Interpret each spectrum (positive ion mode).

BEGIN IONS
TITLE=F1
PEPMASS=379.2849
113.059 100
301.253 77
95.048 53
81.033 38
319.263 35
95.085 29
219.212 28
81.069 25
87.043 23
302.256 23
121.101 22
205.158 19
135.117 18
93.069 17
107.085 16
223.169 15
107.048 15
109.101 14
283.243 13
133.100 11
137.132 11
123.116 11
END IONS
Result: [M+H]+ of C23H38O4; a weak lead is Persenone A, CCCCCC=CCC=CCCCCCC=CC(=O)CC(O)COC(C)=O or something close to it. Observed at 368 s.
Chance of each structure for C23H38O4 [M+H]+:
  0.52 Persenone A, CCCCCC=CCC=CCCCCCC=CC(=O)CC(O)COC(C)=O
  0.48 not listed
Assigned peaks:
  319.263 = C21H35O2+ (loss of C2H4O2)
  301.253 = C21H33O+ (loss of C2H6O3)
  223.169 = C14H23O2+
  205.158 = C14H21O+
  137.132 = C10H17+
  135.117 = C10H15+
  133.100 = C10H13+
  123.116 = C9H15+
  121.101 = C9H13+
  113.059 = C6H9O2+
  109.101 = C8H13+
  107.085 = C8H11+
  107.048 = C7H7O+
  95.085 = C7H11+
  95.048 = C6H7O+
  93.069 = C7H9+
  87.043 = C4H7O2+
  81.069 = C6H9+
  81.033 = C5H5O+

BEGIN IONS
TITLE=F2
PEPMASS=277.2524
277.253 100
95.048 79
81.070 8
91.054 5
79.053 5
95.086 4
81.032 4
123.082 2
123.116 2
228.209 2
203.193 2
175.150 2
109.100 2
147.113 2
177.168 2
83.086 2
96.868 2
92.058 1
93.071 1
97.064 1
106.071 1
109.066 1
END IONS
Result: Ion formula C19H33O+; adduct and structure open. A better scan would help confirm this. Observed at 386 s.

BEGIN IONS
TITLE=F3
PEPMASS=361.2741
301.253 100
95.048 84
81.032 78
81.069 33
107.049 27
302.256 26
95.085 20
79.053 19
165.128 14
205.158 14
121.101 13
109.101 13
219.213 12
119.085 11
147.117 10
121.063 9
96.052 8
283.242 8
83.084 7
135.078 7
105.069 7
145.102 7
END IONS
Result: Best ion formula, uncertain: C23H37O3+. Observed at 365 s.
Assigned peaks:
  301.253 = C21H33O+ (loss of C2H4O2)
  283.242 = C21H31+ (loss of C2H6O3)
  205.158 = C14H21O+
  121.101 = C9H13+
  119.085 = C9H11+
  109.101 = C8H13+
  107.049 = C7H7O+
  105.069 = C8H9+
  95.085 = C7H11+
  95.048 = C6H7O+
  81.069 = C6H9+
  81.032 = C5H5O+
  79.053 = C6H7+

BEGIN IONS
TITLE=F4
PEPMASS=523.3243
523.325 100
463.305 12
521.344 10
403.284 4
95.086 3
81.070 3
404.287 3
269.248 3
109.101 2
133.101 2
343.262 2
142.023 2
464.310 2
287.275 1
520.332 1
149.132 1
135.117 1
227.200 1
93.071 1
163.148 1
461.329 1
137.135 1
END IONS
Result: Best ion formula, uncertain: C27H48NaO8+. A better scan would help confirm this. Observed at 370 s.
Chance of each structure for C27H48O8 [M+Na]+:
  0.25 2,3-diacetyloxypropyl 12-acetyloxyoctadecanoate, CCCCCCC(CCCCCCCCCCC(=O)OCC(COC(C)=O)OC(C)=O)OC(C)=O
  0.75 not listed
Assigned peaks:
  523.325 = C27H48NaO8+ (precursor)
  463.305 = C27H43O6+ (loss of H5NaO2)
  403.284 = C25H39O4+
  269.248 = C17H33O2+
  227.200 = C14H27O2+
  163.148 = C12H19+
  149.132 = C11H17+
  135.117 = C10H15+
  133.101 = C10H13+
  109.101 = C8H13+
  95.086 = C7H11+
  81.070 = C6H9+

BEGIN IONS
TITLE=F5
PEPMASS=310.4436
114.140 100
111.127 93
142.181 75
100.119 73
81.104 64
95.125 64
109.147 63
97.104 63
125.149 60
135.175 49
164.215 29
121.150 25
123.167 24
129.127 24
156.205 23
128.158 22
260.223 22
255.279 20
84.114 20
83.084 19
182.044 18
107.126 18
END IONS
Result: By mass alone: 83.084 C6H11+. No formula scored well. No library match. Observed at 423 s.

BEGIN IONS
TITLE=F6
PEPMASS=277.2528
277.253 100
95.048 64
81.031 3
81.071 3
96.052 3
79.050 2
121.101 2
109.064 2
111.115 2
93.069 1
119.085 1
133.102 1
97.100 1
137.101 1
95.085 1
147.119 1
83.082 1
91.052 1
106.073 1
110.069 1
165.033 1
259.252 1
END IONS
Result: Tentative formulas, best first: C19H33O+ (45% of fragment height). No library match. Observed at 384 s.

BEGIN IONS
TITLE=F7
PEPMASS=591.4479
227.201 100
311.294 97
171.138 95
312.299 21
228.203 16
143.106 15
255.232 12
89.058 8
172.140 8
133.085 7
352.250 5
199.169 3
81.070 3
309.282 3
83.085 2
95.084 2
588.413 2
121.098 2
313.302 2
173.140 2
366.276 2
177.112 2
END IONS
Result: [M+H]+ of C32H62O9; a weak lead is CCCCCCCCCCCC(=O)OCCOCCOCCOCCOCCOCCOC(=O)CCCCCCC or something close to it. Observed at 448 s.
Chance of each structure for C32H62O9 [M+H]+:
  0.69 CCCCCCCCCCCC(=O)OCCOCCOCCOCCOCCOCCOC(=O)CCCCCCC
  0.03 CCCCCCCCCCCC(=O)OCCOCCOCCOCCOCCOCCOC(=O)C(CC)CCCC
  0.28 not listed
Assigned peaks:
  311.294 = C20H39O2+
  255.232 = C16H31O2+
  227.201 = C14H27O2+
  171.138 = C10H19O2+
  143.106 = C8H15O2+

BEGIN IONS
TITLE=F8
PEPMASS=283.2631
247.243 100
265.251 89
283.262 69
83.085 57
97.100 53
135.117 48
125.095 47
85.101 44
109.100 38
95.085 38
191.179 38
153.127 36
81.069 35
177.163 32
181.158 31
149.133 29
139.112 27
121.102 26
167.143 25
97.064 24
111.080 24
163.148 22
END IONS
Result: Ion formula C18H35O2+; adduct and structure open. Observed at 413 s.
Assigned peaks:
  283.262 = C18H35O2+ (precursor)
  265.251 = C18H33O+ (loss of H2O)
  181.158 = C12H21O+
  153.127 = C10H17O+
  139.112 = C9H15O+
  125.095 = C8H13O+
  111.080 = C7H11O+
  109.100 = C8H13+
  97.064 = C6H9O+
  95.085 = C7H11+
  85.101 = C6H13+
  83.085 = C6H11+
  81.069 = C6H9+

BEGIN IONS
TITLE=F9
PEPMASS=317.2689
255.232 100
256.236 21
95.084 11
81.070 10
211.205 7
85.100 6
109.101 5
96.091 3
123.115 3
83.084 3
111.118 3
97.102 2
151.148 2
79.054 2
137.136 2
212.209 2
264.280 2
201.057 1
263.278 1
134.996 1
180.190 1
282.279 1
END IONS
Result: [M+H]+ of C18H36O4; probably 2-(2-hydroxyethoxy)ethyl tetradecanoate, CCCCCCCCCCCCCC(=O)OCCOCCO or a near isomer. Class: Fatty Acyls. Observed at 360 s.
Chance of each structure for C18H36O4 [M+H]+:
  0.73 2-(2-hydroxyethoxy)ethyl tetradecanoate, CCCCCCCCCCCCCC(=O)OCCOCCO
  0.27 not listed
Assigned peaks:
  255.232 = C16H31O2+ (loss of C2H6O2)
  211.205 = C14H27O+
  109.101 = C8H13+
  85.100 = C6H13+
  81.070 = C6H9+

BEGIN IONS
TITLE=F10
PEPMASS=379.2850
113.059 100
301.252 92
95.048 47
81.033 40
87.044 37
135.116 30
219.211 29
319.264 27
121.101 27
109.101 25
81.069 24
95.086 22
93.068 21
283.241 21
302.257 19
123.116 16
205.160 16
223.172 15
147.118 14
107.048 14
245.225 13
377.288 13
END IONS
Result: [M+H]+ of C23H38O4; a weak lead is Persenone A, CCCCCC=CCC=CCCCCCC=CC(=O)CC(O)COC(C)=O or something close to it. Observed at 369 s.
Chance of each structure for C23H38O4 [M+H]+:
  0.52 Persenone A, CCCCCC=CCC=CCCCCCC=CC(=O)CC(O)COC(C)=O
  0.48 not listed
Assigned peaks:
  301.252 = C21H33O+ (loss of C2H6O3)
  283.241 = C21H31+ (loss of C2H8O4)
  245.225 = C18H29+
  219.211 = C16H27+
  135.116 = C10H15+
  123.116 = C9H15+
  121.101 = C9H13+
  113.059 = C6H9O2+
  109.101 = C8H13+
  107.048 = C7H7O+
  95.086 = C7H11+
  95.048 = C6H7O+
  87.044 = C4H7O2+
  81.069 = C6H9+
  81.033 = C5H5O+

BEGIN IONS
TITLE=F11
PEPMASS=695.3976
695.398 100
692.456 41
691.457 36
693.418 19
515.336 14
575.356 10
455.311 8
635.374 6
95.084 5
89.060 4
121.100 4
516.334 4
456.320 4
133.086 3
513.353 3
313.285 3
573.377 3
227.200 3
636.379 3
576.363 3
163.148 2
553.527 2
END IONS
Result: Losses from the precursor: C2H4O2 to 635.374. By mass alone: 163.148 C12H19+, 133.086 C6H13O3+, 121.100 C9H13+, 89.060 C4H9O2+. No formula scored well. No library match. Observed at 362 s.

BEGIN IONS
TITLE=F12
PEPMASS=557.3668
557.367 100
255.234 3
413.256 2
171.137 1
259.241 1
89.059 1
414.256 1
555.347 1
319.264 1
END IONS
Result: Best ion formula, uncertain: C28H54NaO9+. Observed at 371 s.

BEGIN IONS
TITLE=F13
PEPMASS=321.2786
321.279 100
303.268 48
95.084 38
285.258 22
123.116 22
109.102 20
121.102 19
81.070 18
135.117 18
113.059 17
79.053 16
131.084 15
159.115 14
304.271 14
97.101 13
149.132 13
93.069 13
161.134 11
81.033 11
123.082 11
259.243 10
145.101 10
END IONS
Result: Ion formula C21H37O2+; adduct and structure open. Observed at 383 s.
Assigned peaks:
  321.279 = C21H37O2+ (precursor)
  303.268 = C21H35O+ (loss of H2O)
  149.132 = C11H17+
  145.101 = C11H13+
  135.117 = C10H15+
  131.084 = C10H11+
  123.116 = C9H15+
  113.059 = C6H9O2+
  109.102 = C8H13+
  97.101 = C7H13+
  95.084 = C7H11+
  93.069 = C7H9+
  81.070 = C6H9+
  81.033 = C5H5O+
  79.053 = C6H7+

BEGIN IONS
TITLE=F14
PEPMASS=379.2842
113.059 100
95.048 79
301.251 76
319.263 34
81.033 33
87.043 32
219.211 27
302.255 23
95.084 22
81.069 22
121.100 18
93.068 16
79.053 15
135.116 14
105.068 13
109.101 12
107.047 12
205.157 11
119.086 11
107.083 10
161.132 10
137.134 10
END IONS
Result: [M+H]+ of C23H38O4; a weak lead is Persenone A, CCCCCC=CCC=CCCCCCC=CC(=O)CC(O)COC(C)=O or something close to it. Observed at 367 s.
Chance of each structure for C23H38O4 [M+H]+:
  0.52 Persenone A, CCCCCC=CCC=CCCCCCC=CC(=O)CC(O)COC(C)=O
  0.48 not listed
Assigned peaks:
  319.263 = C21H35O2+ (loss of C2H4O2)
  301.251 = C21H33O+ (loss of C2H6O3)
  219.211 = C16H27+
  205.157 = C14H21O+
  161.132 = C12H17+
  135.116 = C10H15+
  121.100 = C9H13+
  113.059 = C6H9O2+
  109.101 = C8H13+
  95.048 = C6H7O+
  87.043 = C4H7O2+
  81.069 = C6H9+
  81.033 = C5H5O+

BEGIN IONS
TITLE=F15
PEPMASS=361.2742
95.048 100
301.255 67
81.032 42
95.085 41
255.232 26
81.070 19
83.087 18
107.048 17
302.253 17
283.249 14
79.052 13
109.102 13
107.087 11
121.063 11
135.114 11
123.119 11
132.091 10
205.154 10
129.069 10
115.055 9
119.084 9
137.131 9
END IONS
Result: Ion formula C23H37O3+; adduct and structure open. This ion alone may not settle the call. Observed at 369 s.

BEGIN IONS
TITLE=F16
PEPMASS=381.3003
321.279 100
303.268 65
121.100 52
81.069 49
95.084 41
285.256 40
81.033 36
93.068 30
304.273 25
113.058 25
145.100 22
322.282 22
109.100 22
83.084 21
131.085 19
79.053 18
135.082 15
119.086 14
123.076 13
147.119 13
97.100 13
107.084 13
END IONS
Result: Best ion formula, uncertain: C23H41O4+. Observed at 385 s.
Chance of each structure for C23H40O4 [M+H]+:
  0.16 Persin, CCCCCC=CCC=CCCCCCCCC(=O)CC(O)COC(C)=O
  0.84 not listed
Assigned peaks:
  321.279 = C21H37O2+ (loss of C2H4O2)
  303.268 = C21H35O+ (loss of C2H6O3)
  285.256 = C21H33+ (loss of C2H8O4)
  145.100 = C11H13+
  131.085 = C10H11+
  121.100 = C9H13+
  119.086 = C9H11+
  109.100 = C8H13+
  107.084 = C8H11+
  97.100 = C7H13+
  95.084 = C7H11+
  81.033 = C5H5O+

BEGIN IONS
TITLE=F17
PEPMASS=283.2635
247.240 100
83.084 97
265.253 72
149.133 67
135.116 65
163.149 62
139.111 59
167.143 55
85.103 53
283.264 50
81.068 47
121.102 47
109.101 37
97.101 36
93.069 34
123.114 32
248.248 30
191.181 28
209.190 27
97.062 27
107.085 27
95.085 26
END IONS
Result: Losses from the precursor: 2 H2O to 247.240. By mass alone: 167.143 C11H19O+, 109.101 C8H13+, 97.101 C7H13+, 95.085 C7H11+. No formula scored well. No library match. Observed at 412 s.

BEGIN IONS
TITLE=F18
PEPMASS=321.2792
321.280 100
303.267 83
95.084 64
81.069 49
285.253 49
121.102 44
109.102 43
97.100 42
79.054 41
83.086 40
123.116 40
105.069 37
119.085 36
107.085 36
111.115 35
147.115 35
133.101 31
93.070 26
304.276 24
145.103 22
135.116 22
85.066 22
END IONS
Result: Losses from the precursor: H2O to 303.267. Tentative formulas, best first: C21H37O2+ (66% of fragment height). Top candidate: [M+H]+ of C21H36O2. If C21H37O2+: assigned ions: 303.267 C21H35O+, 135.116 C10H15+, 133.101 C10H13+, 123.116 C9H15+, 119.085 C9H11+, 107.085 C8H11+, 105.069 C8H9+, 97.100 C7H13+, 95.084 C7H11+, 93.070 C7H9+, 81.069 C6H9+, 79.054 C6H7+. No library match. Observed at 383 s.

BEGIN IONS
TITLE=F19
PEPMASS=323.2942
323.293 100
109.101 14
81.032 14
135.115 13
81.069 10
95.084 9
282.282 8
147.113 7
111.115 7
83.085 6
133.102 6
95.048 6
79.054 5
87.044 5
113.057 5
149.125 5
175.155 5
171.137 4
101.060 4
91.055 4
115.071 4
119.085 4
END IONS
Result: Ion formula C21H39O2+; adduct and structure open. Observed at 378 s.

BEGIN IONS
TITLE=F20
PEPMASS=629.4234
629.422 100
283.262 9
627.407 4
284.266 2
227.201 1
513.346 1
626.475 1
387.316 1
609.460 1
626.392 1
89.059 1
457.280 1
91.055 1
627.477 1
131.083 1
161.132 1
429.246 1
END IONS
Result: [M+Na]+ of C32H62O10; a weak lead is CCCCCCCCCCCC(=O)OCCOCCOCCOCCOCCOCCOCCOC(=O)CCCCC or something close to it. Observed at 409 s.

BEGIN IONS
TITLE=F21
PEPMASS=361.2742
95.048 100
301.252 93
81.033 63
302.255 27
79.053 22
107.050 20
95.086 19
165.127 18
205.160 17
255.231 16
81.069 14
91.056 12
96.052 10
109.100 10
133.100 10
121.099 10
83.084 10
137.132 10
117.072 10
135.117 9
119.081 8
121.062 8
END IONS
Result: Best ion formula, uncertain: C23H37O3+. Observed at 366 s.
Assigned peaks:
  301.252 = C21H33O+ (loss of C2H4O2)
  255.231 = C16H31O2+
  165.127 = C11H17O+
  137.132 = C10H17+
  135.117 = C10H15+
  133.100 = C10H13+
  109.100 = C8H13+
  95.086 = C7H11+
  95.048 = C6H7O+
  81.069 = C6H9+
  81.033 = C5H5O+
  79.053 = C6H7+

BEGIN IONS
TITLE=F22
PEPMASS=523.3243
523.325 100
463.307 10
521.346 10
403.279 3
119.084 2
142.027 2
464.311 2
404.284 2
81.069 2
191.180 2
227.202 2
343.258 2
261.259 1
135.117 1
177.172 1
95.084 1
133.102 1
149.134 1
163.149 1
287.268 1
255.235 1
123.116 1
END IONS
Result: Best ion formula, uncertain: C27H48NaO8+. A better scan would help confirm this. Observed at 370 s.

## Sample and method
Source: Homo sapiens
Mass spectrometer: maXis
This injection: method: maXis QTOF LC-MS
Project: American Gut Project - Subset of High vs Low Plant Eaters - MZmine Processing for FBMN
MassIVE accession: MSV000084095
